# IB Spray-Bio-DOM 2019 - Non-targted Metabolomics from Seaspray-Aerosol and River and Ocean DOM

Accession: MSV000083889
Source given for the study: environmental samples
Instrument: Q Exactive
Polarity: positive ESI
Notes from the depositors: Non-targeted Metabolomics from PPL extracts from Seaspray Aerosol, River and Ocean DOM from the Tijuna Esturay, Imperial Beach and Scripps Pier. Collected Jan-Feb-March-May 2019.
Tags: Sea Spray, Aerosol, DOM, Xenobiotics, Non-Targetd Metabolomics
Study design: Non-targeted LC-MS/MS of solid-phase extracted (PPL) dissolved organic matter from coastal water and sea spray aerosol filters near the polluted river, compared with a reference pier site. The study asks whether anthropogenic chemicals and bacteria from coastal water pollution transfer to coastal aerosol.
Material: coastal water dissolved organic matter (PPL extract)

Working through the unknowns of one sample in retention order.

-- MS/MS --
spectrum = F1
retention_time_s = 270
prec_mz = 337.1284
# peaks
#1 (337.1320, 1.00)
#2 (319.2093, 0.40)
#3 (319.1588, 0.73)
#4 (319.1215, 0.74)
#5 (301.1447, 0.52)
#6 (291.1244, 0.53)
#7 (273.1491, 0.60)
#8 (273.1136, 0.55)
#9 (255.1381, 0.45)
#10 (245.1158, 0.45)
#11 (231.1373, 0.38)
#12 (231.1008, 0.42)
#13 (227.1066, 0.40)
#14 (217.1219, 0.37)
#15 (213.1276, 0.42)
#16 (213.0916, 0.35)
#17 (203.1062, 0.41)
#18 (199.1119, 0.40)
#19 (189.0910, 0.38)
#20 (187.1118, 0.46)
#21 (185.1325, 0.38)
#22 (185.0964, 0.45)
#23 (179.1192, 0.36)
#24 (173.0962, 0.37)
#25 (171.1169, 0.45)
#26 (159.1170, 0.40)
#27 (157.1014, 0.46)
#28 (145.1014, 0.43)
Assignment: Best ion formula, uncertain: C17H21O7+.
Peaks: m/z 145.1014 C11H13+; m/z 157.1014 C12H13+; m/z 159.1170 C12H15+; m/z 171.1169 C13H15+; m/z 173.0962 C12H13O+; m/z 185.0964 C13H13O+; m/z 185.1325 C14H17+; m/z 187.1118 C13H15O+; m/z 189.0910 C12H13O2+; m/z 199.1119 C14H15O+; m/z 203.1062 C13H15O2+; m/z 213.0916 C14H13O2+; m/z 213.1276 C15H17O+; m/z 217.1219 C14H17O2+; m/z 227.1066 C15H15O2+; m/z 231.1008 C14H15O3+; m/z 231.1373 C15H19O2+; m/z 337.1320 C17H21O7+ precursor

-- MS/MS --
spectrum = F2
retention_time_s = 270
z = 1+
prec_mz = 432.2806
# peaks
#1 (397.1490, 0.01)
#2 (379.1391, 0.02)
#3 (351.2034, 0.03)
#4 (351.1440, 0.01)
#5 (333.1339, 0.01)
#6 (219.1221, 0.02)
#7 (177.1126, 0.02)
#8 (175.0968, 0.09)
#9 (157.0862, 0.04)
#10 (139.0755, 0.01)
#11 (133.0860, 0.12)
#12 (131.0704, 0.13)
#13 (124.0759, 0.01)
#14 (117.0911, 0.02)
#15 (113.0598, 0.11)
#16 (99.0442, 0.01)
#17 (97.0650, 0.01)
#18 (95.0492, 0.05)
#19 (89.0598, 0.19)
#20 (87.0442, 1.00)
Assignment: [M+NH4]+ of C18H38O10, probably Nonaethylene glycol, OCCOCCOCCOCCOCCOCCOCCOCCOCCO.
Candidates for C18H38O10 [M+NH4]+, with the chance of each: 0.79 Nonaethylene glycol, OCCOCCOCCOCCOCCOCCOCCOCCOCCO; 0.21 other
Peaks: m/z 87.0442 C4H7O2+; m/z 89.0598 C4H9O2+ from *CCOCCO; m/z 95.0492 C6H7O+; m/z 113.0598 C6H9O2+; m/z 131.0704 C6H11O3+; m/z 133.0860 C6H13O3+ from *CCOCCOCCO; m/z 175.0968 C8H15O4+

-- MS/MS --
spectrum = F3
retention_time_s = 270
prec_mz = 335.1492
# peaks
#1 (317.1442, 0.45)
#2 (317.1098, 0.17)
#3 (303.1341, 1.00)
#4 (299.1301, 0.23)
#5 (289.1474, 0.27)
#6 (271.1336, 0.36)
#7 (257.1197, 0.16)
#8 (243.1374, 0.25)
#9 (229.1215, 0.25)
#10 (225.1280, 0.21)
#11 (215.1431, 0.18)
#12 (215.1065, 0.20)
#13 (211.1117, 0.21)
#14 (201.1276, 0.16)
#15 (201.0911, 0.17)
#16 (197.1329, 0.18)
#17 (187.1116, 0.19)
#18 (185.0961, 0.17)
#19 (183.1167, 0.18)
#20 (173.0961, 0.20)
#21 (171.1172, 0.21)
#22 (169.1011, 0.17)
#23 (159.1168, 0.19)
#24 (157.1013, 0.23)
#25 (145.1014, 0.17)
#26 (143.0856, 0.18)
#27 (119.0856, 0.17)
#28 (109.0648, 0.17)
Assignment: Losses from the precursor: CH2O2 + H2O to 271.1336, C6H10O5 to 173.0961, C6H8O6 to 159.1168. Fragments with one fitting formula: 171.1172 C13H15+, 169.1011 C13H13+, 159.1168 C12H15+, 157.1013 C12H13+, 145.1014 C11H13+, 143.0856 C11H11+, 119.0856 C9H11+, 109.0648 C7H9O+.

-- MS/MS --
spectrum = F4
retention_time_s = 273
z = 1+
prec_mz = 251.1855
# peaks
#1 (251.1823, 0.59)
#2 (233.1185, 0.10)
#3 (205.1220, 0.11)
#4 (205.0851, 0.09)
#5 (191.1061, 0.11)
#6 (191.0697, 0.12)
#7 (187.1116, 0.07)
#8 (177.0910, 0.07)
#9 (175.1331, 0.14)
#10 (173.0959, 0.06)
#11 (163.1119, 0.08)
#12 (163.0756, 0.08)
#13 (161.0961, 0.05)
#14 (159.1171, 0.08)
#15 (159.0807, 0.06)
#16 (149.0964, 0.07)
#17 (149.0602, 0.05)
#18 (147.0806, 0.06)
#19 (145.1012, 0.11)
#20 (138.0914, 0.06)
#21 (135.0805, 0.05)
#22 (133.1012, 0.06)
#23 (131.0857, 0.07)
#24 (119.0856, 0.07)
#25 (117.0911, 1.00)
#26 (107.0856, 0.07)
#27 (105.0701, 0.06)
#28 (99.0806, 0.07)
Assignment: Ranked ion formulas (unconfirmed): C12H27O5+, score 0.30. Fragments with one fitting formula: 138.0914 C8H12NO+, 117.0911 C6H13O2+.

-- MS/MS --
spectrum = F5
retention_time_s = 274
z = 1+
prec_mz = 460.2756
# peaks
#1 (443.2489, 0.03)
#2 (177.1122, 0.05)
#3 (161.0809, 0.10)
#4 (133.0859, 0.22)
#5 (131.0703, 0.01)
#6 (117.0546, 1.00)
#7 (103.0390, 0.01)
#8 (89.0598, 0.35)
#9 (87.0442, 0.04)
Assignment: [M+NH4]+ of C19H38O11, probably COC(=O)COCCOCCOCCOCCOCCOCCOCCOCCO.
Candidates for C19H38O11 [M+NH4]+, with the chance of each: 0.74 COC(=O)COCCOCCOCCOCCOCCOCCOCCOCCO; 0.05 O=C(O)CCOCCOCCOCCOCCOCCOCCOCCOCCO; 0.21 other
Peaks: m/z 89.0598 C4H9O2+ from *CCOCCO; m/z 117.0546 C5H9O3+; m/z 133.0859 C6H13O3+ from *CCOCCOCCO; m/z 161.0809 C7H13O4+; m/z 177.1122 C8H17O4+ from *CCOCCOCCOCCO

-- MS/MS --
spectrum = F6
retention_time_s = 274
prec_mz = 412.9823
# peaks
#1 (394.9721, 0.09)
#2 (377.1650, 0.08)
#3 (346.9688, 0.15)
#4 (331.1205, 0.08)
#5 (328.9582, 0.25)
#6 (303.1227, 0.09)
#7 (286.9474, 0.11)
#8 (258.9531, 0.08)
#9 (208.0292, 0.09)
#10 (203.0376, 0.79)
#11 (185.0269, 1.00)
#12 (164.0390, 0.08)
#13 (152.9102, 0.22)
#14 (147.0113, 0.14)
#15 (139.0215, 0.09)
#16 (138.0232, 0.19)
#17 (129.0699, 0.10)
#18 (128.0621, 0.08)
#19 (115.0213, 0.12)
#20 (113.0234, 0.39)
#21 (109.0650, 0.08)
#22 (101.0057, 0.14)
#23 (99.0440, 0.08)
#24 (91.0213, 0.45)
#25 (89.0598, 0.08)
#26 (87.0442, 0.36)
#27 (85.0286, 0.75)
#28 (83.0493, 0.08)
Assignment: Reads as metal adduct ion.

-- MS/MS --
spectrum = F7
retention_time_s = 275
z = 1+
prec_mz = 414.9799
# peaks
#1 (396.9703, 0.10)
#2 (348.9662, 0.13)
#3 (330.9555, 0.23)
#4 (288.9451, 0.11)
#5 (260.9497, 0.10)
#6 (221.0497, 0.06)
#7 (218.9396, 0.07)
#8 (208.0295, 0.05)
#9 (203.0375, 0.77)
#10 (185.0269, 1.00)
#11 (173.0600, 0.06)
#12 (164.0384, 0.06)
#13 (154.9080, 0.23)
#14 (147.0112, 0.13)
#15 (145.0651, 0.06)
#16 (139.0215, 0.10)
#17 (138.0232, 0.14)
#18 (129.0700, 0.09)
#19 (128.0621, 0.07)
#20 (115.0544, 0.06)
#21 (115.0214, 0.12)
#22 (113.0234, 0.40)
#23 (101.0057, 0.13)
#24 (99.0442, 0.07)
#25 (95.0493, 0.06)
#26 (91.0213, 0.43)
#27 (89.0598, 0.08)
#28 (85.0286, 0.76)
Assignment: Ranked ion formulas (unconfirmed): C15H13O8P2S+, score 0.09. Fragments with one fitting formula: 129.0700 C10H9+, 115.0544 C9H7+, 113.0234 C5H5O3+, 99.0442 C5H7O2+, 95.0493 C6H7O+, 89.0598 C4H9O2+, 85.0286 C4H5O2+.

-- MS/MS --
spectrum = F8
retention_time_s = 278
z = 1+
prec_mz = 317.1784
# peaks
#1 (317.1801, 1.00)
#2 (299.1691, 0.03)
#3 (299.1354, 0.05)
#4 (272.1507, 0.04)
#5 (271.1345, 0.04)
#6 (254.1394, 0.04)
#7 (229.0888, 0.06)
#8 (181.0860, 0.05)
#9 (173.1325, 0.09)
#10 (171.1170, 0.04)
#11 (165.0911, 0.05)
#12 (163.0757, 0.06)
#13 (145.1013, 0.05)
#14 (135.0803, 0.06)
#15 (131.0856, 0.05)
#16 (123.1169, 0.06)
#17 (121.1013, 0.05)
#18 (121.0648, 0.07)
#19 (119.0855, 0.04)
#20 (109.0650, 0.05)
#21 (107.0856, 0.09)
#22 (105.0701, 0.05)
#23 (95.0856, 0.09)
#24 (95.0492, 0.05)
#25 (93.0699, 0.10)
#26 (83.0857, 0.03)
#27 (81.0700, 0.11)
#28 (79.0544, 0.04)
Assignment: Best ion formula, uncertain: C16H29O4S+. This ion alone may not settle the call.
Peaks: m/z 79.0544 C6H7+; m/z 81.0700 C6H9+; m/z 83.0857 C6H11+; m/z 93.0699 C7H9+; m/z 95.0492 C6H7O+; m/z 95.0856 C7H11+; m/z 105.0701 C8H9+; m/z 107.0856 C8H11+; m/z 109.0650 C7H9O+; m/z 119.0855 C9H11+; m/z 121.0648 C8H9O+; m/z 121.1013 C9H13+; m/z 123.1169 C9H15+; m/z 131.0856 C10H11+; m/z 135.0803 C9H11O+; m/z 145.1013 C11H13+; m/z 163.0757 C10H11O2+; m/z 165.0911 C10H13O2+; m/z 171.1170 C13H15+; m/z 173.1325 C13H17+; m/z 181.0860 C10H13O3+; m/z 229.0888 C11H17O3S+; m/z 317.1801 C16H29O4S+ precursor

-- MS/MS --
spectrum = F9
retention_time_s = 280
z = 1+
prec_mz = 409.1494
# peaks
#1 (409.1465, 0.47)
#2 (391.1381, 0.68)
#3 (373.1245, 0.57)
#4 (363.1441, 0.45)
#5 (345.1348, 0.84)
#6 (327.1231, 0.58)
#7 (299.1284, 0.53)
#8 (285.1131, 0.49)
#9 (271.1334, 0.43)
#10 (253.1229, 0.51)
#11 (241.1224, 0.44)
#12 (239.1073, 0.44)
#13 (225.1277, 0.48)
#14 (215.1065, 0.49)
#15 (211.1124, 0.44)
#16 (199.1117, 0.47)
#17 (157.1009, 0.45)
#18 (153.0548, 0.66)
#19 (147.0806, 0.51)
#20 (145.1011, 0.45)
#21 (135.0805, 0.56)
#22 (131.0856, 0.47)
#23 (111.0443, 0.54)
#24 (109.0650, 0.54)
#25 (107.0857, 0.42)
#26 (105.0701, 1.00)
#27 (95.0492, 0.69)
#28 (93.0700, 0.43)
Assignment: Ion C20H25O9+, likely [M+H]+ of C20H24O9; structure open.
Peaks: m/z 93.0700 C7H9+; m/z 95.0492 C6H7O+; m/z 105.0701 C8H9+; m/z 107.0857 C8H11+; m/z 109.0650 C7H9O+; m/z 111.0443 C6H7O2+; m/z 131.0856 C10H11+; m/z 135.0805 C9H11O+; m/z 145.1011 C11H13+; m/z 147.0806 C10H11O+; m/z 153.0548 C8H9O3+; m/z 157.1009 C12H13+; m/z 199.1117 C14H15O+; m/z 211.1124 C15H15O+; m/z 215.1065 C14H15O2+; m/z 225.1277 C16H17O+; m/z 239.1073 C16H15O2+; m/z 241.1224 C16H17O2+; m/z 253.1229 C17H17O2+; m/z 271.1334 C17H19O3+; m/z 285.1131 C17H17O4+; m/z 299.1284 C18H19O4+; m/z 327.1231 C19H19O5+; m/z 363.1441 C19H23O7+; m/z 391.1381 C20H23O8+; m/z 409.1465 C20H25O9+ precursor

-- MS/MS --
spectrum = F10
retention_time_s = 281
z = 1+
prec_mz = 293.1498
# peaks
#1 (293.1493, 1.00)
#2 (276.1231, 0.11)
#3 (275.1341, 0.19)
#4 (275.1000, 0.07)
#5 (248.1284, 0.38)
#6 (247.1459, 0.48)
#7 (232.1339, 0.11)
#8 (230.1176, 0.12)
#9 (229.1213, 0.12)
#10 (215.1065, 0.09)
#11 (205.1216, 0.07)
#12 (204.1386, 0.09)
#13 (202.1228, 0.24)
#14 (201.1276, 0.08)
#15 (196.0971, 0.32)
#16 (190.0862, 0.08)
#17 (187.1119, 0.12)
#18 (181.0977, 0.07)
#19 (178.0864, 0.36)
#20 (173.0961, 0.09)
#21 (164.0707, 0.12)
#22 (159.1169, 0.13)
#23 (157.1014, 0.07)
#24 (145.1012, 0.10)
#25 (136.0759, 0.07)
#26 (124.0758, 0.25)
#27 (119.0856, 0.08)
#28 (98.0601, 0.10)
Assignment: Ion C15H21N2O4+, likely [M+H]+ of C15H20N2O4; structure open.
Peaks: m/z 98.0601 C5H8NO+; m/z 119.0856 C9H11+; m/z 124.0758 C7H10NO+; m/z 136.0759 C8H10NO+; m/z 145.1012 C11H13+; m/z 157.1014 C12H13+; m/z 159.1169 C12H15+; m/z 164.0707 C9H10NO2+; m/z 173.0961 C12H13O+; m/z 178.0864 C10H12NO2+; m/z 181.0977 C9H13N2O2+; m/z 187.1119 C13H15O+; m/z 190.0862 C11H12NO2+; m/z 196.0971 C10H14NO3+; m/z 201.1276 C14H17O+; m/z 202.1228 C13H16NO+; m/z 204.1386 C13H18NO+; m/z 205.1216 C13H17O2+; m/z 215.1065 C14H15O2+; m/z 230.1176 C14H16NO2+; m/z 232.1339 C14H18NO2+; m/z 248.1284 C14H18NO3+; m/z 276.1231 C15H18NO4+; m/z 293.1493 C15H21N2O4+ precursor

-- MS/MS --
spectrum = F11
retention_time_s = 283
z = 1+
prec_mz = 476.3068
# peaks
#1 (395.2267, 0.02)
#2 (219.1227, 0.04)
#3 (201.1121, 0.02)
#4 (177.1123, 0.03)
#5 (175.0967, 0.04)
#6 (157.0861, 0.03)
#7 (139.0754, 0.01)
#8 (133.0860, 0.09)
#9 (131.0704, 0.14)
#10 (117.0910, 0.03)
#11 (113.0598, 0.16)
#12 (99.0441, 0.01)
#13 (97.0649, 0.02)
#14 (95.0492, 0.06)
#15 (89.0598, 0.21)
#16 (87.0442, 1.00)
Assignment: [M+NH4]+ of C20H42O11, probably decaethylene glycol, OCCOCCOCCOCCOCCOCCOCCOCCOCCOCCO.
Candidates for C20H42O11 [M+NH4]+, with the chance of each: 0.73 decaethylene glycol, OCCOCCOCCOCCOCCOCCOCCOCCOCCOCCO; 0.03 COC(COCCOCCOCCOCCOCCOCCOCCOCCO)OC; 0.24 other
Peaks: m/z 87.0442 C4H7O2+; m/z 89.0598 C4H9O2+ from *CCOCCO; m/z 95.0492 C6H7O+; m/z 113.0598 C6H9O2+; m/z 131.0704 C6H11O3+; m/z 133.0860 C6H13O3+ from *CCOCCOCCO; m/z 175.0967 C8H15O4+

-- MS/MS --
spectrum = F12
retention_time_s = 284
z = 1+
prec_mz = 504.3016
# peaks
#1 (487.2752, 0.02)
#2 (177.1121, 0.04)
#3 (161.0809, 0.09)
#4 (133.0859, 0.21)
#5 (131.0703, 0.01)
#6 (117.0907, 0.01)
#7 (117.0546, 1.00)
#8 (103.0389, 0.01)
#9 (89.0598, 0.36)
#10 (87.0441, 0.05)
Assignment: [M+NH4]+ of C21H42O12, probably COC(=O)COCCOCCOCCOCCOCCOCCOCCOCCOCCO. Likely class: Carboxylic acids and derivatives.
Candidates for C21H42O12 [M+NH4]+, with the chance of each: 0.79 COC(=O)COCCOCCOCCOCCOCCOCCOCCOCCOCCO; 0.21 other
Peaks: m/z 87.0441 C4H7O2+; m/z 89.0598 C4H9O2+ from *CCOCCO; m/z 117.0546 C5H9O3+; m/z 133.0859 C6H13O3+ from *CCOCCOCCO; m/z 161.0809 C7H13O4+; m/z 177.1121 C8H17O4+ from *CCOCCOCCOCCO

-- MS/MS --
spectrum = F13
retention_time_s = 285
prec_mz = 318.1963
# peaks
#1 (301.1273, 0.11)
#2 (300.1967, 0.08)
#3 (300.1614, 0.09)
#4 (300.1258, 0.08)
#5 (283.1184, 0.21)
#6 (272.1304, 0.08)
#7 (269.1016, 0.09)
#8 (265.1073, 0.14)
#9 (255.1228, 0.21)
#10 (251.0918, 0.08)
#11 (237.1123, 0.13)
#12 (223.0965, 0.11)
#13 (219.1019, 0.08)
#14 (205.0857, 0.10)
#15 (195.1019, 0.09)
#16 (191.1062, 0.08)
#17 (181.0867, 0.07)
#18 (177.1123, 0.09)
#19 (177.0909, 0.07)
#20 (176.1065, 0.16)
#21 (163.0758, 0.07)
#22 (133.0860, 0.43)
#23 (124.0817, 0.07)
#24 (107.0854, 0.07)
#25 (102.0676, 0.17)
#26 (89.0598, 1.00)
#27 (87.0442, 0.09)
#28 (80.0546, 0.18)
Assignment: Fragments with one fitting formula: 107.0854 C8H11+, 89.0598 C4H9O2+, 87.0442 C4H7O2+.

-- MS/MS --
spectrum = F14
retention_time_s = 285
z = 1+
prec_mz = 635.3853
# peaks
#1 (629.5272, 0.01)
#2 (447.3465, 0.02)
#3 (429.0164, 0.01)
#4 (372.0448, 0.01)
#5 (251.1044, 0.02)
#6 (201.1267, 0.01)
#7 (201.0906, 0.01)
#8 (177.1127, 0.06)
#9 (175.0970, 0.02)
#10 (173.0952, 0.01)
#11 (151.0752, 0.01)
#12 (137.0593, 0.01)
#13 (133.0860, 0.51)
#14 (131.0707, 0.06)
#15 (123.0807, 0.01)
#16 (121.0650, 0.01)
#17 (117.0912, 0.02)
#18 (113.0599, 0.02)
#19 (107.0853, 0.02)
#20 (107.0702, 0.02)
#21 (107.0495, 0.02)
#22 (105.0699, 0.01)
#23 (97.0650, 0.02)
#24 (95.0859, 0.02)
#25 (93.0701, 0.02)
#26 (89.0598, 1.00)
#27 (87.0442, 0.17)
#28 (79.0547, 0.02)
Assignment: [M+H]+ of C28H58O15, probably HO-PEG14-OH, OCCOCCOCCOCCOCCOCCOCCOCCOCCOCCOCCOCCOCCOCCO. Likely class: Organooxygen compounds.
Candidates for C28H58O15 [M+H]+, with the chance of each: 0.82 HO-PEG14-OH, OCCOCCOCCOCCOCCOCCOCCOCCOCCOCCOCCOCCOCCOCCO; 0.18 other
Peaks: m/z 87.0442 C4H7O2+; m/z 89.0598 C4H9O2+ from *CCOCCO; m/z 131.0707 C6H11O3+; m/z 133.0860 C6H13O3+ from *CCOCCOCCO; m/z 177.1127 C8H17O4+ from *CCOCCOCCOCCO

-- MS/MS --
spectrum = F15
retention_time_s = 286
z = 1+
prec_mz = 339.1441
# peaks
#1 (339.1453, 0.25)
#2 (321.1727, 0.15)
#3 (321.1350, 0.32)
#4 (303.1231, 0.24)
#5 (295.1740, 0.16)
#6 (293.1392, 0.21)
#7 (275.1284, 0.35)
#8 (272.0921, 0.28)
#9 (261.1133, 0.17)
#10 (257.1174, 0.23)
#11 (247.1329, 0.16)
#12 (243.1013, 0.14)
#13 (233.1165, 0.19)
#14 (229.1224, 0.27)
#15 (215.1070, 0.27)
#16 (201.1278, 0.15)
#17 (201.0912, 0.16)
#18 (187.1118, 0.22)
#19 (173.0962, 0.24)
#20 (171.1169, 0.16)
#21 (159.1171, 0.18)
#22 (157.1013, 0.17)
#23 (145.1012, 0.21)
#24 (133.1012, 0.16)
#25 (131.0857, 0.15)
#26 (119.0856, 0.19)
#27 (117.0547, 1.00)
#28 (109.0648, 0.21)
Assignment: Ion C17H23O7+, likely [M+H]+ of C17H22O7; structure open.
Peaks: m/z 109.0648 C7H9O+; m/z 117.0547 C5H9O3+; m/z 119.0856 C9H11+; m/z 131.0857 C10H11+; m/z 133.1012 C10H13+; m/z 145.1012 C11H13+; m/z 157.1013 C12H13+; m/z 159.1171 C12H15+; m/z 171.1169 C13H15+; m/z 173.0962 C12H13O+; m/z 187.1118 C13H15O+; m/z 201.0912 C13H13O2+; m/z 201.1278 C14H17O+; m/z 215.1070 C14H15O2+; m/z 229.1224 C15H17O2+; m/z 233.1165 C14H17O3+; m/z 243.1013 C15H15O3+; m/z 247.1329 C15H19O3+; m/z 257.1174 C16H17O3+; m/z 261.1133 C15H17O4+; m/z 275.1284 C16H19O4+; m/z 293.1392 C16H21O5+; m/z 303.1231 C17H19O5+; m/z 339.1453 C17H23O7+ precursor

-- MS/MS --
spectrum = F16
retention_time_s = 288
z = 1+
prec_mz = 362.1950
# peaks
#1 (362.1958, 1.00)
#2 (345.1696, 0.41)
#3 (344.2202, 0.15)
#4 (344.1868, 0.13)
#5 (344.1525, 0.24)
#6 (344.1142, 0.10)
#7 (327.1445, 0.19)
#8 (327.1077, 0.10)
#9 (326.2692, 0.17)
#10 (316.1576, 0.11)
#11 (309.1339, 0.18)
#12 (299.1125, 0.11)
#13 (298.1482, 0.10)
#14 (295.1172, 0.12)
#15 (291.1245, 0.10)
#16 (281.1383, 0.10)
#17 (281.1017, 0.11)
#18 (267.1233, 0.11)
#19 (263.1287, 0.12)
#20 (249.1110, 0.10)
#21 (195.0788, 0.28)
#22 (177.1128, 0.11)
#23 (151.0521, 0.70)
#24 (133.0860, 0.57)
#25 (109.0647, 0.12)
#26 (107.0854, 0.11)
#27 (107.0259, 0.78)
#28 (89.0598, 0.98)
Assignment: [M+NH4]+ of C14H29ClO7; a weak lead is OCCOCCOCCOCCOCCOCCOCCCl or something close to it.
Candidates for C14H29ClO7 [M+NH4]+, with the chance of each: 0.43 OCCOCCOCCOCCOCCOCCOCCCl; 0.57 other
Peaks: m/z 89.0598 C4H9O2+; m/z 107.0259 C4H8ClO+; m/z 107.0854 C8H11+; m/z 109.0647 C7H9O+; m/z 133.0860 C6H13O3+; m/z 151.0521 C6H12ClO2+; m/z 177.1128 C8H17O4+; m/z 195.0788 C8H16ClO3+; m/z 362.1958 C14H33ClNO7+ precursor

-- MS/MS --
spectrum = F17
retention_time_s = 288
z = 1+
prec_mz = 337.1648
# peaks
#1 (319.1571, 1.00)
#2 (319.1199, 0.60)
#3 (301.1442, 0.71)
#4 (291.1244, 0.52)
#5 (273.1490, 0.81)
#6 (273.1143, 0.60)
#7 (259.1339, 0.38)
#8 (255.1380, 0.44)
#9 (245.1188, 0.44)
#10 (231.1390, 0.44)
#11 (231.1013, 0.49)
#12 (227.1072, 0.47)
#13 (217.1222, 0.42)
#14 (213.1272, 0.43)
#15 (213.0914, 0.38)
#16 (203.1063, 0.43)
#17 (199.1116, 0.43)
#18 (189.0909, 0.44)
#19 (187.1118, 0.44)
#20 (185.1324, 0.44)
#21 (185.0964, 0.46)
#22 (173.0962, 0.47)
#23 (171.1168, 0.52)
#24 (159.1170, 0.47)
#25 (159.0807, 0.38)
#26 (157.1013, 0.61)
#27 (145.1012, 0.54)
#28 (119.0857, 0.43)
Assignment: Ion C18H25O6+, likely [M+H]+ of C18H24O6; structure open.
Peaks: m/z 119.0857 C9H11+; m/z 145.1012 C11H13+; m/z 157.1013 C12H13+; m/z 159.0807 C11H11O+; m/z 159.1170 C12H15+; m/z 171.1168 C13H15+; m/z 173.0962 C12H13O+; m/z 185.0964 C13H13O+; m/z 185.1324 C14H17+; m/z 187.1118 C13H15O+; m/z 189.0909 C12H13O2+; m/z 199.1116 C14H15O+; m/z 203.1063 C13H15O2+; m/z 213.1272 C15H17O+; m/z 217.1222 C14H17O2+; m/z 227.1072 C15H15O2+; m/z 231.1013 C14H15O3+; m/z 231.1390 C15H19O2+; m/z 255.1380 C17H19O2+; m/z 259.1339 C16H19O3+; m/z 273.1490 C17H21O3+; m/z 301.1442 C18H21O4+

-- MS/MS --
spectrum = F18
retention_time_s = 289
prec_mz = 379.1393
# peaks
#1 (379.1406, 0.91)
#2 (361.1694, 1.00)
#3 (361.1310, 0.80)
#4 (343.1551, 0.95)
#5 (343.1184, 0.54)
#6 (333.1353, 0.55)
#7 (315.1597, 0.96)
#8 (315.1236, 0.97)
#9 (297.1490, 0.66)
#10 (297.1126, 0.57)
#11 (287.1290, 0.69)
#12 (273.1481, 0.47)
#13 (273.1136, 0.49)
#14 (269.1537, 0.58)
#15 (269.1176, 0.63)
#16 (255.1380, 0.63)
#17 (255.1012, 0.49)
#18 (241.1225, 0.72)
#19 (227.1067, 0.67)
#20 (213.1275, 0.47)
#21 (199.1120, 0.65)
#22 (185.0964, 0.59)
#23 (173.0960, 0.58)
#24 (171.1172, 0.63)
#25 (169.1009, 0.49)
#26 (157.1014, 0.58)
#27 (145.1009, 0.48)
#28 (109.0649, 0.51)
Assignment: Best ion formula, uncertain: C19H23O8+.
Peaks: m/z 109.0649 C7H9O+; m/z 145.1009 C11H13+; m/z 157.1014 C12H13+; m/z 169.1009 C13H13+; m/z 171.1172 C13H15+; m/z 173.0960 C12H13O+; m/z 185.0964 C13H13O+; m/z 199.1120 C14H15O+; m/z 213.1275 C15H17O+; m/z 227.1067 C15H15O2+; m/z 241.1225 C16H17O2+; m/z 255.1012 C16H15O3+; m/z 255.1380 C17H19O2+; m/z 269.1176 C17H17O3+; m/z 273.1481 C17H21O3+; m/z 297.1126 C18H17O4+; m/z 315.1236 C18H19O5+; m/z 343.1184 C19H19O6+; m/z 379.1406 C19H23O8+ precursor

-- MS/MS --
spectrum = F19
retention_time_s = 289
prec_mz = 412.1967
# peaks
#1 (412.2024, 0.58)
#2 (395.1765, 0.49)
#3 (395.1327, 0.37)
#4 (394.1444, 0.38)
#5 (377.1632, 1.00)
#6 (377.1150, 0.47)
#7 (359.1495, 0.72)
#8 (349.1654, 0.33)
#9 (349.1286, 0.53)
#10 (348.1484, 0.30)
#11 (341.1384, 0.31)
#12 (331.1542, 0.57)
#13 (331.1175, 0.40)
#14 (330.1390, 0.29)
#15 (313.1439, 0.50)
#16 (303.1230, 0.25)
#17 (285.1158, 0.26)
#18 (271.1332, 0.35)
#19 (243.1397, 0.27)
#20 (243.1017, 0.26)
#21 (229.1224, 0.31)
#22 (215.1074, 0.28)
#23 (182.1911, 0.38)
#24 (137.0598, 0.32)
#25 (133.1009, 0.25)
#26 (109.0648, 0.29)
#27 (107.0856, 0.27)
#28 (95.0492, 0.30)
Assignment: Fragments with one fitting formula: 137.0598 C8H9O2+, 133.1009 C10H13+, 109.0648 C7H9O+, 107.0856 C8H11+, 95.0492 C6H7O+.
